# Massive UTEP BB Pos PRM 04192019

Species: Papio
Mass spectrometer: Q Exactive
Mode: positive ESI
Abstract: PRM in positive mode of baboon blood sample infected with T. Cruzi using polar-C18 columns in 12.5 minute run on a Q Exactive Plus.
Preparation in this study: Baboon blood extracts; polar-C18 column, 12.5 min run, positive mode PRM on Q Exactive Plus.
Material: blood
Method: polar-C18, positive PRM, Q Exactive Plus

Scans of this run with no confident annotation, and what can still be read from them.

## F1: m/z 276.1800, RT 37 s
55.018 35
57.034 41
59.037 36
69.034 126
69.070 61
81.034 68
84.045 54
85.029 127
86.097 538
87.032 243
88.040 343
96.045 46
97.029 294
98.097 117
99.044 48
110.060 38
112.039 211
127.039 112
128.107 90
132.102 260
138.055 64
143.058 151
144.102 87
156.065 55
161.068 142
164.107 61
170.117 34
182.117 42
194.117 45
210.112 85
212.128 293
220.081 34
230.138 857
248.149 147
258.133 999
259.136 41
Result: Likely inorganic or metal-containing ion. This scan alone may not settle the call.

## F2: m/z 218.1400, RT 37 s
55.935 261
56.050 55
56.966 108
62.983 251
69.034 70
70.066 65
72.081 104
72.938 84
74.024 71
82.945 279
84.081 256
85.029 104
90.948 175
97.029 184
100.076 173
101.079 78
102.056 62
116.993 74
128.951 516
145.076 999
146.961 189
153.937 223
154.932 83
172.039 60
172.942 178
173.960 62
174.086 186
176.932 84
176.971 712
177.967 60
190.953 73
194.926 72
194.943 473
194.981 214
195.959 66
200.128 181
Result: Precursor loses C6H10O4 to 72.081. Tentative composition C10H20NO4+. This scan alone may not settle the call. Some main peaks are unassigned, so the spectrum may be mixed.

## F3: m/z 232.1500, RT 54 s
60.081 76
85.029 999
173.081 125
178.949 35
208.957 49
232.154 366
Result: By mass alone: 60.081 C3H10N+. Formula: undetermined. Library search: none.

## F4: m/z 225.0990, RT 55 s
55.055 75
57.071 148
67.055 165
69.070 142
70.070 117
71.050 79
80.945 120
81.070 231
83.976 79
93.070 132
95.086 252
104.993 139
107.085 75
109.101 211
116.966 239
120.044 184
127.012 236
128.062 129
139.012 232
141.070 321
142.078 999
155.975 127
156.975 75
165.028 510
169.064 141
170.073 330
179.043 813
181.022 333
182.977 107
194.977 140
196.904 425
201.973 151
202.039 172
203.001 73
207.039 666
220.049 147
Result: By mass alone: 109.101 C8H13+, 95.086 C7H11+, 81.070 C6H9+, 67.055 C5H7+, 57.071 C4H9+. Formula: undetermined. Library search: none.

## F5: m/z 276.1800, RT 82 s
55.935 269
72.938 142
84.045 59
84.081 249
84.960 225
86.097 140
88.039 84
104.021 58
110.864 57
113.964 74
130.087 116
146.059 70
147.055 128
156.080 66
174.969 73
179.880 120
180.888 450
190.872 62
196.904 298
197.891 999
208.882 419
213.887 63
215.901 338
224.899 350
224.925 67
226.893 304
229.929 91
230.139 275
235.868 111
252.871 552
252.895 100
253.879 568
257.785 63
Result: Likely inorganic or metal-containing ion.

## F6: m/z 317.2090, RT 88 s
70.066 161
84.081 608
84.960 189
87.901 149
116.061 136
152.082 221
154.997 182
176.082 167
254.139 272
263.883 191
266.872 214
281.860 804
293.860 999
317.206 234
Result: By mass alone: 84.081 C5H10N+, 70.066 C4H8N+. Possible markers: 84.081 (lysine or pipecolate immonium), 70.066 (proline immonium). Formula: undetermined. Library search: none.

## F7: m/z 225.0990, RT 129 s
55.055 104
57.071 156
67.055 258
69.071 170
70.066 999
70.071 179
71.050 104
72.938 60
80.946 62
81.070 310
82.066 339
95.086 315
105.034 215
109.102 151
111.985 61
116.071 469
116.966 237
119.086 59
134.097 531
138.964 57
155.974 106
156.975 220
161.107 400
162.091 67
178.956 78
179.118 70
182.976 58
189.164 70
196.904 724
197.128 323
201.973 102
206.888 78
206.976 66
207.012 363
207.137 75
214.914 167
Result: By mass alone: 134.097 C9H12N+, 116.071 C5H10NO2+, 95.086 C7H11+, 82.066 C5H8N+, 70.066 C4H8N+. Possible markers: 70.066 (proline immonium). Formula: undetermined. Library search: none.

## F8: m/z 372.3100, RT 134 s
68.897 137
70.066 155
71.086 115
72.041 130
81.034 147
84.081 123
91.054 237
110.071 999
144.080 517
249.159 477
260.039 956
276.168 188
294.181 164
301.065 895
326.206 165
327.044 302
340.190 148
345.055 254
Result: Tentative composition C21H42NO4+. The call may need more than this one scan.
